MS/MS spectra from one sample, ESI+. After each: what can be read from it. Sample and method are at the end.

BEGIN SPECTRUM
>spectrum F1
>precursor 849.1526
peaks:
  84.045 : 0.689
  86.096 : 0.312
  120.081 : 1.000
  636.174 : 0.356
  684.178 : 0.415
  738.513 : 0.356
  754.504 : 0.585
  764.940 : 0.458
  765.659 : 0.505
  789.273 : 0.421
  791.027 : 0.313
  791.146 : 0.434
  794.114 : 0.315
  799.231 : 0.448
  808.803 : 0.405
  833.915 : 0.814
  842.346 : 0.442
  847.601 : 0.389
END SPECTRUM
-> No confident match or formula. The spectrum may be mixed. It comes off at 6.3 min. Collision energy 15.

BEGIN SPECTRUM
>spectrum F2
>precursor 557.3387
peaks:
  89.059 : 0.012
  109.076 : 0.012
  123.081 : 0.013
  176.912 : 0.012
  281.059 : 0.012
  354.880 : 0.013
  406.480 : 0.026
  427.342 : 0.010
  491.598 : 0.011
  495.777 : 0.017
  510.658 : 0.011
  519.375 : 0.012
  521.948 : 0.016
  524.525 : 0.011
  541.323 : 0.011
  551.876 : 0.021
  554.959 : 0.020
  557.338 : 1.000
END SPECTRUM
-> Likely multiply charged ion. Another ion of the same compound would help confirm this. Confidence 0.90. It comes off at 7.5 min. Collision energy 15.

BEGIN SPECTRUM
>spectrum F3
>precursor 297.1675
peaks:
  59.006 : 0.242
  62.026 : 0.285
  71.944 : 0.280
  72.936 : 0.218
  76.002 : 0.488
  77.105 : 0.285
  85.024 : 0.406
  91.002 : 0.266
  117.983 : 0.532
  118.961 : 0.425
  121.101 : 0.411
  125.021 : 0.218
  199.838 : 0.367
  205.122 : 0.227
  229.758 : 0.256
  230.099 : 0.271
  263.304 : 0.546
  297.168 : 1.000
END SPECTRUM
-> Unknown. It comes off at 7.1 min. Collision energy 15.

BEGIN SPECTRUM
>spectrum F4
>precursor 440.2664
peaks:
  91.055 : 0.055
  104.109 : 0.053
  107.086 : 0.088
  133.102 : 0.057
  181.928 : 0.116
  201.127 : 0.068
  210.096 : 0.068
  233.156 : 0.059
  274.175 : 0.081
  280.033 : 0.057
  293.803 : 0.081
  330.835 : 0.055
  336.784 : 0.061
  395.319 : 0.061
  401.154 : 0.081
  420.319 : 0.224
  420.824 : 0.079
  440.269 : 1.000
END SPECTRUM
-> Unassigned. It comes off at 7.4 min. Collision energy 15.

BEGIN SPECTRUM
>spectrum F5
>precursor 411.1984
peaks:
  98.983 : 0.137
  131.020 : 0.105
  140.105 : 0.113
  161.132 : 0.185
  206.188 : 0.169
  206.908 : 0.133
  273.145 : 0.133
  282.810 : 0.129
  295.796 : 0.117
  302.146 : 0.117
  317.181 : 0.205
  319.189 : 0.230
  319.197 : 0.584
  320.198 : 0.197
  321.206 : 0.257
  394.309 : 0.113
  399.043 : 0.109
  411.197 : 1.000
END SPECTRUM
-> No confident match or formula. It comes off at 7.5 min. Collision energy 15.

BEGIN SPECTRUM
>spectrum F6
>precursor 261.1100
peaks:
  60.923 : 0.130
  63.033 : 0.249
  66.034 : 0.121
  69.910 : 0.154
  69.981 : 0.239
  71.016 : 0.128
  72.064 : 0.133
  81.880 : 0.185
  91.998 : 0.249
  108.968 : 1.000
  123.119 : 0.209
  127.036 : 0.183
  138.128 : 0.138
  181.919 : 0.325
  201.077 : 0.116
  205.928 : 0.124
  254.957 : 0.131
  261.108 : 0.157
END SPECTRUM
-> Unassigned. It comes off at 7.2 min. Collision energy 15.

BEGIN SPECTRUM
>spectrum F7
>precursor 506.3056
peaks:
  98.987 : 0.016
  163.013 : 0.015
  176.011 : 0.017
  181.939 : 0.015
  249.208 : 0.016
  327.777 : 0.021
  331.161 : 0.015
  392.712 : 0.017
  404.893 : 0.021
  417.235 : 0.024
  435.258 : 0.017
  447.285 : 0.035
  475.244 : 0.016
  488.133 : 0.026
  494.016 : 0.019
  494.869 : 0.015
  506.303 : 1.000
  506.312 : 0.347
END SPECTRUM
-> Likely multiply charged ion. Another ion of the same compound would help confirm this. Confidence 0.90. It comes off at 7.4 min. Collision energy 15.

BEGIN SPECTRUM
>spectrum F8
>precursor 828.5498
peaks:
  86.096 : 0.105 C5H12N+
  110.072 : 0.061
  146.111 : 0.232
  146.984 : 0.092 C4H4O4P+
  184.073 : 0.132
  197.135 : 0.060
  399.925 : 0.066
  578.183 : 0.056
  623.494 : 0.161
  645.481 : 0.760
  646.485 : 0.213
  769.459 : 0.167
  769.472 : 0.260
  769.486 : 0.090
  770.488 : 0.061
  792.364 : 0.060
  826.904 : 0.058
  828.550 : 1.000 C46H80NNaO8P+ (precursor)
END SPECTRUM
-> Likely formula C46H80NO8P ([M+Na]+, ion C46H80NNaO8P+). Class: Glycerophospholipids. Confidence 0.76. The spectrum may be mixed. It comes off at 6.6 min. Collision energy 15.

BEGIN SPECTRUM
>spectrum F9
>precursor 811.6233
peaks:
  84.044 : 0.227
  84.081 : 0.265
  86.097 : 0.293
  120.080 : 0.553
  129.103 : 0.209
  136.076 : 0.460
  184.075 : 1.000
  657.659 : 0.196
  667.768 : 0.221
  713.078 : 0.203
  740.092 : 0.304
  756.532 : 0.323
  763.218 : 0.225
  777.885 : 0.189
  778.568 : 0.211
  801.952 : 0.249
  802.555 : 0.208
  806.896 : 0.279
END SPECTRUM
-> No annotation. The spectrum may be mixed. It comes off at 6.3 min. Collision energy 15.

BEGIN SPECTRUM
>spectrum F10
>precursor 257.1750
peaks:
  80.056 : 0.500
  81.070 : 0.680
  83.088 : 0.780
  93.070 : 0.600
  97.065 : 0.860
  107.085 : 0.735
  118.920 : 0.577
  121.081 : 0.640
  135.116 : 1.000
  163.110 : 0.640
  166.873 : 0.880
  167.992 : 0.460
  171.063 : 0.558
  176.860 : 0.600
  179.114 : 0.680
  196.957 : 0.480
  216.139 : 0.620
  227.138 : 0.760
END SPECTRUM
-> The ion is C14H25O4+. A better scan would help confirm this. Much of the strong signal is not assigned to this ion. It comes off at 7.2 min. Collision energy 15.

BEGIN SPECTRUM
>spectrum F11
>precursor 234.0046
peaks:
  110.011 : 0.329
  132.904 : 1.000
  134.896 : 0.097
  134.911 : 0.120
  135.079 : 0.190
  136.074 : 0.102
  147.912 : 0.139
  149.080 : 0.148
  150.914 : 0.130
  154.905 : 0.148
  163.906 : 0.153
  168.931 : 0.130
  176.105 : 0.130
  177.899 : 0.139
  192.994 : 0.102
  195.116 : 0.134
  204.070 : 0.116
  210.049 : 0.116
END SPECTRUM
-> Not annotated. It comes off at 7.1 min. Collision energy 15.

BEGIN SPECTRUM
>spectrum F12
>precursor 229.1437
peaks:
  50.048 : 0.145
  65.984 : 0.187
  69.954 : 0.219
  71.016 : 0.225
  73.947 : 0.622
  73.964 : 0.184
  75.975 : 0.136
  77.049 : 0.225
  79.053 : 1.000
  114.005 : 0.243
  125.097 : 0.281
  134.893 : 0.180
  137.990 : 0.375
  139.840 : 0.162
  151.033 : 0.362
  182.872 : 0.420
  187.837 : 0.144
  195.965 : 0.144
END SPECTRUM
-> Tentative composition C12H21O4+. A better scan would help confirm this. Much of the strong signal is not assigned to this ion. It comes off at 6.4 min. Collision energy 15.

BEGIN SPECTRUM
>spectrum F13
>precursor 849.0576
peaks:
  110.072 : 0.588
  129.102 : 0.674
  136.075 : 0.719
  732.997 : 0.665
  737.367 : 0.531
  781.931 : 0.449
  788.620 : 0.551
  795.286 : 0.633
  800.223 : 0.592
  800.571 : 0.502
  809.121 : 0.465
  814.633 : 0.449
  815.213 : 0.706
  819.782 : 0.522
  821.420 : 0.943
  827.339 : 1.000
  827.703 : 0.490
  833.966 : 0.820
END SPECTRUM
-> No confident match or formula. The spectrum may be mixed. It comes off at 6.4 min. Collision energy 15.

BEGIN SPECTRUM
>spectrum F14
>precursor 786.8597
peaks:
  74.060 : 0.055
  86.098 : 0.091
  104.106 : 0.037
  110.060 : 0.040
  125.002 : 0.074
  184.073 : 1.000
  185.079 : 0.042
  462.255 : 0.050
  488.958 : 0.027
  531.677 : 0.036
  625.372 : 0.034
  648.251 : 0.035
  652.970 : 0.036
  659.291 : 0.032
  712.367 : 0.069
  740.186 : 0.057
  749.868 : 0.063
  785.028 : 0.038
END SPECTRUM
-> Unassigned. The spectrum may be mixed. It comes off at 6.2 min. Collision energy 15.

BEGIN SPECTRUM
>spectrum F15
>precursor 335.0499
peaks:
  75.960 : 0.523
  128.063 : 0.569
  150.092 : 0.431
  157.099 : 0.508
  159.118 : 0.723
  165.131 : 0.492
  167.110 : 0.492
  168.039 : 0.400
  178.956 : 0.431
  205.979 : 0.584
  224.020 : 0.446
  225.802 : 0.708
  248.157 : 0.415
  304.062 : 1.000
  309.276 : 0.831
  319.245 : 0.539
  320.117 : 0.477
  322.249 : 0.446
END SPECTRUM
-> No annotation. It comes off at 7.3 min. Collision energy 15.

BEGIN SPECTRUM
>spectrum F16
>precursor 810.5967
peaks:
  86.098 : 0.092 C5H12N+
  96.065 : 0.018
  125.001 : 0.083 C2H6O4P+
  184.073 : 1.000 C5H15NO4P+
  185.078 : 0.066
  204.771 : 0.020
  360.651 : 0.021
  640.464 : 0.033
  690.165 : 0.015
  707.625 : 0.013
  725.003 : 0.015
  729.009 : 0.038
  750.504 : 0.017
  751.517 : 0.024
  754.870 : 0.026
  782.799 : 0.014
  799.410 : 0.021
  810.597 : 0.234 C46H85NO8P+ (precursor)
END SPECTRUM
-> Likely formula C46H84NO8P ([M+H]+, ion C46H85NO8P+). Class: Glycerophospholipids. A better scan would help confirm this. Confidence 0.71. The spectrum may be mixed. It comes off at 6.6 min. Collision energy 15.

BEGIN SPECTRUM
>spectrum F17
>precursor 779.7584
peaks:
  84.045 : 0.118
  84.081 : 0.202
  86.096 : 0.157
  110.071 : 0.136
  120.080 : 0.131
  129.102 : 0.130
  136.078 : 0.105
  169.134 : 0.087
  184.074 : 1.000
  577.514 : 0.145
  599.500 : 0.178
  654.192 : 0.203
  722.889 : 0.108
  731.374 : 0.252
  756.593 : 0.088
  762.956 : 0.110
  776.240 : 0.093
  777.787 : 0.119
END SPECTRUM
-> Not annotated. The spectrum may be mixed. It comes off at 6.3 min. Collision energy 15.

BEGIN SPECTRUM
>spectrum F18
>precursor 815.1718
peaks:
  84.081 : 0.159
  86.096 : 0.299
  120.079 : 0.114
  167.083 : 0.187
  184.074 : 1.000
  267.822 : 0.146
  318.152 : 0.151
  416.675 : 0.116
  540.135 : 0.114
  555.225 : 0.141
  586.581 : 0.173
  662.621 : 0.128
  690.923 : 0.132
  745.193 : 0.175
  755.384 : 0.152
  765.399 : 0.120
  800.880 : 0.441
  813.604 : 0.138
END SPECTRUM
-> Unassigned. The spectrum may be mixed. It comes off at 6.4 min. Collision energy 15.

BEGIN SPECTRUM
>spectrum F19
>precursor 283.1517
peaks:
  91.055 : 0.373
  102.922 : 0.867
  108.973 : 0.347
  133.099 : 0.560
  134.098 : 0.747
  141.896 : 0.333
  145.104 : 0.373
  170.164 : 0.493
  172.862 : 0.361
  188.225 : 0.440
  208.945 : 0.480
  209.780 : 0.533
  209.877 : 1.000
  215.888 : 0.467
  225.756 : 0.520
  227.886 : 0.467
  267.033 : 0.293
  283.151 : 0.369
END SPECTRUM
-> No confident match or formula. It comes off at 6.9 min. Collision energy 15.

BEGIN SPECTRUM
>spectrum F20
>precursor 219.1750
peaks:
  79.054 : 0.058 C6H7+
  91.054 : 0.089 C7H7+
  105.071 : 0.156 C8H9+
  117.071 : 0.097 C9H9+
  119.087 : 0.304
  121.101 : 0.125 C9H13+
  128.064 : 0.065
  129.068 : 0.074
  133.102 : 0.256 C10H13+
  161.095 : 0.073 C11H13O+
  161.132 : 0.084 C12H17+
  170.110 : 0.065
  173.096 : 0.089
  187.114 : 0.072
  188.118 : 0.078
  203.143 : 1.000 C14H19O+
  204.147 : 0.248
  219.175 : 0.999 C15H23O+ (precursor)
END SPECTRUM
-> [M+H-H2O]+ of C15H24O2; best candidate, uncertain: 3,5-Di-tert-butyl-4-hydroxybenzyl alcohol, CC(C)(C)c1cc(CO)cc(C(C)(C)C)c1O. Class: Benzene and substituted derivatives. Confidence 0.62. It comes off at 6.8 min. Collision energy 15.
Possible structures for C15H24O2 [M+H-H2O]+ (probability): 3,5-Di-tert-butyl-4-hydroxybenzyl alcohol, CC(C)(C)c1cc(CO)cc(C(C)(C)C)c1O, p=0.62; 2,6-di-tert-butyl-4-methoxyphenol, COc1cc(C(C)(C)C)c(O)c(C(C)(C)C)c1, p=0.03; not listed, p=0.35

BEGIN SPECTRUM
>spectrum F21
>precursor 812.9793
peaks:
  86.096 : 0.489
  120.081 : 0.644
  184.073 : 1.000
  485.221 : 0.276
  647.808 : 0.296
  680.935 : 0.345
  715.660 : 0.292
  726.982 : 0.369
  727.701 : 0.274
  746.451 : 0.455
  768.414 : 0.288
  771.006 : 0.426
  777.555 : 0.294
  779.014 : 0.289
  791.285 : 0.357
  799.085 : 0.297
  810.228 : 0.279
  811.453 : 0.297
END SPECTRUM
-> Mass differences fit C3H2O3 to 726.982. The spectrum may be mixed. It comes off at 6.3 min. Collision energy 15.

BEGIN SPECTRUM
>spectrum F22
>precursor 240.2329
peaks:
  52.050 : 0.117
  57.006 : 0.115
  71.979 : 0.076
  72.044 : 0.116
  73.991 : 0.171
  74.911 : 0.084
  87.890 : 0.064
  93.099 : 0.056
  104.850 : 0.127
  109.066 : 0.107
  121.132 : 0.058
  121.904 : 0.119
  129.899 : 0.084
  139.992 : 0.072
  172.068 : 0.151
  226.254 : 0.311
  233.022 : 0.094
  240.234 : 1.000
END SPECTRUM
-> Tentative composition C15H30NO+. May be an in-source fragment. It comes off at 7.6 min. Collision energy 15.

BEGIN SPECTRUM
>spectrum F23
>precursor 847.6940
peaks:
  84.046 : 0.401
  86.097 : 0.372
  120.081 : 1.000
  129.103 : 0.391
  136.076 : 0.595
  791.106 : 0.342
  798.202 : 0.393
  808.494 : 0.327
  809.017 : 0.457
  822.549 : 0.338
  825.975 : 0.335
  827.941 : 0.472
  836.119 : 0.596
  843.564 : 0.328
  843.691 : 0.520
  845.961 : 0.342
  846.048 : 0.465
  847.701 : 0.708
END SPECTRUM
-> Not annotated. The spectrum may be mixed. It comes off at 6.3 min. Collision energy 15.

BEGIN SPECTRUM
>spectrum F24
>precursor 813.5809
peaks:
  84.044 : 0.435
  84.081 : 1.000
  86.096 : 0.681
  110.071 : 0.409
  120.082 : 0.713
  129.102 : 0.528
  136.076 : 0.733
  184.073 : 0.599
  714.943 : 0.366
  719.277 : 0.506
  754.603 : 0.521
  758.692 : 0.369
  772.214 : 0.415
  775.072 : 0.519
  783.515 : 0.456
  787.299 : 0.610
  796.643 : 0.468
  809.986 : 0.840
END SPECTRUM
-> Not annotated. The spectrum may be mixed. It comes off at 6.3 min. Collision energy 15.

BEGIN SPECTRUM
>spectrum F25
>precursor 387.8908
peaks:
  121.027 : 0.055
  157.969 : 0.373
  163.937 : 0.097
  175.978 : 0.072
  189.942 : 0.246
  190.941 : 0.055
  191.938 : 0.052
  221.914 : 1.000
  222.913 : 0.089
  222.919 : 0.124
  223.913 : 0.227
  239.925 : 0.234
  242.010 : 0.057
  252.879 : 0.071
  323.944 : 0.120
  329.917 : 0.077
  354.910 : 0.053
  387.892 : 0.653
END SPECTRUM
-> Likely inorganic or metal-containing ion. Confidence 0.80. It comes off at 6.5 min. Collision energy 15.

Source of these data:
Acquired on: Waters SYNAPT G2-S
